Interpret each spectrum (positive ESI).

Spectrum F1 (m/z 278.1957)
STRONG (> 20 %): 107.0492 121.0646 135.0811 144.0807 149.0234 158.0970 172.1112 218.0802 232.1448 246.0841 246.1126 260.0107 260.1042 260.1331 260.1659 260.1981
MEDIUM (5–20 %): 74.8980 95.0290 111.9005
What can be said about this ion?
Formula: undetermined. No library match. RT 4.7 min.

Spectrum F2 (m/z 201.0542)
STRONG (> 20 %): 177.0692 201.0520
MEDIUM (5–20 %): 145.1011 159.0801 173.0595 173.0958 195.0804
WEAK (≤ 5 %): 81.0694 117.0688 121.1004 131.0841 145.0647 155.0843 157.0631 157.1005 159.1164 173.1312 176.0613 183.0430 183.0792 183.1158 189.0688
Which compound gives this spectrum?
Mass differences fit H2O to 183.0430, CO to 173.0595. Formula: undetermined. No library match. RT 5.2 min.

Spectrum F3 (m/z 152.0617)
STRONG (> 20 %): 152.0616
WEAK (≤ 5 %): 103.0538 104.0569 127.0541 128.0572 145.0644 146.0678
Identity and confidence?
Formula: undetermined. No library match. RT 5.3 min.

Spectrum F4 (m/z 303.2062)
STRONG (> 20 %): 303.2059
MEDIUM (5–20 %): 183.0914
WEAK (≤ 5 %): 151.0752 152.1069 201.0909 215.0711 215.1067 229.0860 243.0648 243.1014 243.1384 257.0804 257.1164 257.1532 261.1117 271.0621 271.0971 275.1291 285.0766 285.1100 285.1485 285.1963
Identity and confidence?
Mass differences fit H2O to 285.1963. Small ions: 152.1069 C9H14NO+, 151.0752 C9H11O2+. Formula: undetermined. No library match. RT 5.6 min.

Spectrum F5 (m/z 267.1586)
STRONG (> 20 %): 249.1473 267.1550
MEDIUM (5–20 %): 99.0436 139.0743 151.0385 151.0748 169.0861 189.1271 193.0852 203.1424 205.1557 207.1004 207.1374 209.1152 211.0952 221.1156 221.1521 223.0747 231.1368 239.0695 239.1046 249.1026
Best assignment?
Mass differences fit H2O to 249.1473, 2 H2O to 231.1368, CH2O2 to 221.1521, CH2O2 + H2O to 203.1424. Small ions: 151.0748 C9H11O2+, 99.0436 C5H7O2+. Formula: undetermined. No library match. RT 5.6 min.

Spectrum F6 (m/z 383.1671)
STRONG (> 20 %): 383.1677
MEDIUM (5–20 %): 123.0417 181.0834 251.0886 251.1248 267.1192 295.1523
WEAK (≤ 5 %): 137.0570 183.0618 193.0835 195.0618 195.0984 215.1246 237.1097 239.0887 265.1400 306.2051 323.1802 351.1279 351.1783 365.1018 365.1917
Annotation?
Tentative composition C17H28NaO8+. Another ion of the same compound would help confirm this. Estimated probability 0.66. RT 5.6 min.
Fragment ions: 123.0417 C5H8NaO2+; 137.0570 C6H10NaO2+; 181.0834 C8H14NaO3+; 183.0618 C7H12NaO4+; 193.0835 C9H14NaO3+; 195.0618 C8H12NaO4+; 195.0984 C9H16NaO3+; 215.1246 C9H20NaO4+; 237.1097 C11H18NaO4+; 239.0887 C10H16NaO5+; 251.0886 C11H16NaO5+; 251.1248 C12H20NaO4+; 265.1400 C13H22NaO4+; 267.1192 C12H20NaO5+; 295.1523 C16H23O5+ (CH5NaO3 lost); 383.1677 C17H28NaO8+ (precursor)

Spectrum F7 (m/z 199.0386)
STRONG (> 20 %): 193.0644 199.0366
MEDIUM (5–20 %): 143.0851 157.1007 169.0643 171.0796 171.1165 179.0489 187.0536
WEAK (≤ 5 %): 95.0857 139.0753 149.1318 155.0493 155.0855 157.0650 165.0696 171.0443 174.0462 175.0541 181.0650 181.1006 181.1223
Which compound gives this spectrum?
Formula: undetermined. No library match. RT 5.7 min.

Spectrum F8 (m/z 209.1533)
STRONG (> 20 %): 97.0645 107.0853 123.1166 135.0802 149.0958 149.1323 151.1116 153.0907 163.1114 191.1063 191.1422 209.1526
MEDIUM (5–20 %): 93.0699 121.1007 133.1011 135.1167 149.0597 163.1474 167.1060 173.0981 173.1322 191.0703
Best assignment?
Ion C13H21O2+, likely [M+H]+ of C13H20O2; structure open. Estimated probability 0.73. RT 5.9 min.
Fragment ions: 93.0699 C7H9+; 97.0645 C6H9O+; 107.0853 C8H11+; 121.1007 C9H13+ (C4H8O2 lost); 123.1166 C9H15+ (C4H6O2 lost); 133.1011 C10H13+ (C3H8O2 lost); 135.0802 C9H11O+ (C4H10O lost); 135.1167 C10H15+ (C3H6O2 lost); 149.0958 C10H13O+ (C3H8O lost); 149.1323 C11H17+ (C2H4O2 lost); 151.1116 C10H15O+ (C3H6O lost); 153.0907 C9H13O2+ (C4H8 lost); 163.1114 C11H15O+ (C2H6O lost); 163.1474 C12H19+ (CH2O2 lost); 167.1060 C10H15O2+ (C3H6 lost); 173.1322 C13H17+ (2 H2O lost); 191.1422 C13H19O+ (H2O lost); 209.1526 C13H21O2+ (precursor)

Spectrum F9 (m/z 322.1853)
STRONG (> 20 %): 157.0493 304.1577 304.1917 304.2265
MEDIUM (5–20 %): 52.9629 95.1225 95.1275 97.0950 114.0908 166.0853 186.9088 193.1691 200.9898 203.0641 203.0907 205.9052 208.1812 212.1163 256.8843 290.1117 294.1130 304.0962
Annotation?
Small ions: 114.0908 C6H12NO+. Formula: undetermined. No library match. RT 6.0 min.

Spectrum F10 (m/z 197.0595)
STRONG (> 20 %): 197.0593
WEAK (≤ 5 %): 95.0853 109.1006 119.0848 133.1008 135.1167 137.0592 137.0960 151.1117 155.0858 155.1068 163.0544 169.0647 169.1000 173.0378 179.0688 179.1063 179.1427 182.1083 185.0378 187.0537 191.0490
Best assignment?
Mass differences fit CO to 169.0647. Small ions: 119.0848 C9H11+. Formula: undetermined. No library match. RT 6.2 min.

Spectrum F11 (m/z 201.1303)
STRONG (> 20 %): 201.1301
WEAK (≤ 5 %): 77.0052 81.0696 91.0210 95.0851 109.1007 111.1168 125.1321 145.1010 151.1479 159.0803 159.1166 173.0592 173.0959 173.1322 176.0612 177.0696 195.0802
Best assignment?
Tentative composition C11H21OS+. The call may need more than this one scan. Estimated probability 0.79. RT 6.3 min.
Fragment ions: 77.0052 C2H5OS+; 81.0696 C6H9+; 91.0210 C3H7OS+; 95.0851 C7H11+; 109.1007 C8H13+ (C3H8OS lost); 111.1168 C8H15+ (C3H6OS lost); 125.1321 C9H17+ (C2H4OS lost); 151.1479 C11H19+ (H2OS lost); 201.1301 C11H21OS+ (precursor)

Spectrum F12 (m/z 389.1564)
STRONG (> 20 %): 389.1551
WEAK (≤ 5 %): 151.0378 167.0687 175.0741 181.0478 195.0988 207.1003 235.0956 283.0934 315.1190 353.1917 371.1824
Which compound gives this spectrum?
Tentative composition C19H26NaO7+. Estimated probability 0.72. RT 6.3 min.
Fragment ions: 151.0378 C8H7O3+; 175.0741 C11H11O2+; 195.0988 C9H16NaO3+; 207.1003 C12H15O3+; 235.0956 C13H15O4+; 283.0934 C15H16NaO4+; 315.1190 C16H20NaO5+ (C3H6O2 lost); 389.1551 C19H26NaO7+ (precursor)

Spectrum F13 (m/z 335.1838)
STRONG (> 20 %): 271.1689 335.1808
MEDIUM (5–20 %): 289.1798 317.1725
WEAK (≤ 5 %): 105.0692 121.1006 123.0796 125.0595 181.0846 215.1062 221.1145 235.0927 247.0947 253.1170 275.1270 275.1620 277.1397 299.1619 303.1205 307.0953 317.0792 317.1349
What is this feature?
Mass differences fit H2O to 317.1725, CH2O2 + H2O to 271.1689. Ranked ion formulas (unconfirmed): C19H27O5+, score 0.80. Assuming C19H27O5+: main product ions: 289.1798 C18H25O3+, 275.1270 C16H19O4+, 271.1689 C18H23O2+, 215.1062 C14H15O2+, 181.0846 C10H13O3+, 125.0595 C7H9O2+. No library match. RT 6.4 min.

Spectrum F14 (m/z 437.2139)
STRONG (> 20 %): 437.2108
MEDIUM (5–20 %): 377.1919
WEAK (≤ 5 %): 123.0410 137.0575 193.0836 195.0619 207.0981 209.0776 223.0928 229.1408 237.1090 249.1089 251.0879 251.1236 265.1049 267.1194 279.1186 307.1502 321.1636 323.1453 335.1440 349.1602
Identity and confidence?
Tentative composition C21H34NaO8+. Estimated probability 0.74. RT 6.9 min.
Fragment ions: 123.0410 C5H8NaO2+; 137.0575 C6H10NaO2+; 193.0836 C9H14NaO3+; 195.0619 C8H12NaO4+; 207.0981 C10H16NaO3+; 209.0776 C9H14NaO4+; 223.0928 C10H16NaO4+; 229.1408 C10H22NaO4+; 237.1090 C11H18NaO4+; 249.1089 C12H18NaO4+; 251.0879 C11H16NaO5+; 251.1236 C12H20NaO4+; 267.1194 C12H20NaO5+; 279.1186 C13H20NaO5+; 307.1502 C15H24NaO5+; 323.1453 C15H24NaO6+; 349.1602 C17H26NaO6+ (C4H8O2 lost); 377.1919 C19H30NaO6+ (C2H4O2 lost); 437.2108 C21H34NaO8+ (precursor)

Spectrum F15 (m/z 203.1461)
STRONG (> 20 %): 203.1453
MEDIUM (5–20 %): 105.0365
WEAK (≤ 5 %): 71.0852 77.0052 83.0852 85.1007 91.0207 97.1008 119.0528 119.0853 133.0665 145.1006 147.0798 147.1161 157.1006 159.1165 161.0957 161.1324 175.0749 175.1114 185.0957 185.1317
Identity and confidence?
Tentative composition C11H23OS+. The call may need more than this one scan. RT 6.9 min.

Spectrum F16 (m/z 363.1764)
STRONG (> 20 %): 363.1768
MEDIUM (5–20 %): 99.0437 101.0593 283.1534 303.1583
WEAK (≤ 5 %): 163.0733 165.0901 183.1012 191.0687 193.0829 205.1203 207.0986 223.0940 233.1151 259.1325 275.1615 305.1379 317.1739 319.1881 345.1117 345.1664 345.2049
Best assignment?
Mass differences fit H2O to 345.1664. Small ions: 101.0593 C5H9O2+, 99.0437 C5H7O2+. Ranked ion formulas (unconfirmed): C18H28NaO6+, score 0.29. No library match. RT 7.0 min.

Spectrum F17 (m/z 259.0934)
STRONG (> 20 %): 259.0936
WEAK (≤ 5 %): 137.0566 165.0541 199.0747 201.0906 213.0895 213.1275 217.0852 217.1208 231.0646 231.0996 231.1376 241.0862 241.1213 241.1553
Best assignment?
Tentative composition C13H16NaO4+. RT 7.0 min.

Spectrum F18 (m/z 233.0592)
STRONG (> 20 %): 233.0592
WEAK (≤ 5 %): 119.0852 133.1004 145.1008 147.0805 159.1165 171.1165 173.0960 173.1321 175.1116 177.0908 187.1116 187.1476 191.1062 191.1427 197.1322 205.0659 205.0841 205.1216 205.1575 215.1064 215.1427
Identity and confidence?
Small ions: 119.0852 C9H11+. Formula: undetermined. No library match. RT 7.1 min.

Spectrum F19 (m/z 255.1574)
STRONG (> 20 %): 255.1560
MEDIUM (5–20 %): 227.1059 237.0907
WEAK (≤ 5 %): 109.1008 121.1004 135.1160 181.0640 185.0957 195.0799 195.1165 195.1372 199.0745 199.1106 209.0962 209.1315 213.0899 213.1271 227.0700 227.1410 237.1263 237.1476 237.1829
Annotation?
Mass differences fit H2O to 237.1476, C2H4O2 to 195.1372, C6H10O4 to 109.1008. Small ions: 135.1160 C10H15+, 121.1004 C9H13+, 109.1008 C8H13+. Formula: undetermined. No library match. RT 7.6 min.

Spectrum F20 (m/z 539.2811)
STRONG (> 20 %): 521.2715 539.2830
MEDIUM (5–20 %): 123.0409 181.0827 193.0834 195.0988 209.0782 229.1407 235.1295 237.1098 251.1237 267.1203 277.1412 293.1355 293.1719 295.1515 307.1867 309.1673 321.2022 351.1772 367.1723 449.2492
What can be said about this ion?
Tentative composition C26H44NaO10+. Estimated probability 0.59. RT 8.1 min.
Fragment ions: 123.0409 C5H8NaO2+; 181.0827 C8H14NaO3+; 193.0834 C9H14NaO3+; 195.0988 C9H16NaO3+; 209.0782 C9H14NaO4+; 229.1407 C10H22NaO4+; 235.1295 C12H20NaO3+; 237.1098 C11H18NaO4+; 251.1237 C12H20NaO4+; 267.1203 C12H20NaO5+; 293.1355 C14H22NaO5+; 293.1719 C15H26NaO4+; 295.1515 C14H24NaO5+; 307.1867 C16H28NaO4+; 309.1673 C15H26NaO5+; 321.2022 C17H30NaO4+; 351.1772 C17H28NaO6+; 367.1723 C17H28NaO7+; 449.2492 C23H38NaO7+ (C3H6O3 lost); 521.2715 C26H42NaO9+ (H2O lost); 539.2830 C26H44NaO10+ (precursor)

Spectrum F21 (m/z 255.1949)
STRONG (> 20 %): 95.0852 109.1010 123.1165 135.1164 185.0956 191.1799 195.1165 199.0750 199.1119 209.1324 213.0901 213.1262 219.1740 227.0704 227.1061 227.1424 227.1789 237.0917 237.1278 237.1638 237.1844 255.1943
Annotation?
Ion C15H27O3+, likely [M+H]+ of C15H26O3; structure open. RT 8.1 min.

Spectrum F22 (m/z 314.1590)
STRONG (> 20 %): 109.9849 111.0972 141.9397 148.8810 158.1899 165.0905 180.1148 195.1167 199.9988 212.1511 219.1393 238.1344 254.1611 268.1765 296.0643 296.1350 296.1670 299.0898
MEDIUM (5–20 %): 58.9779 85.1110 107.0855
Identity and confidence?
Small ions: 165.0905 C10H13O2+, 107.0855 C8H11+. Formula: undetermined. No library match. RT 8.1 min.

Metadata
Source given for the study: environmental samples
Mass spectrometer: LTQ Orbitrap Elite
Material: aerosol
Latitude and longitude as deposited: 32.63 N, 117.14 W
Method: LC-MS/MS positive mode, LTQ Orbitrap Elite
Setting: coastal air
Data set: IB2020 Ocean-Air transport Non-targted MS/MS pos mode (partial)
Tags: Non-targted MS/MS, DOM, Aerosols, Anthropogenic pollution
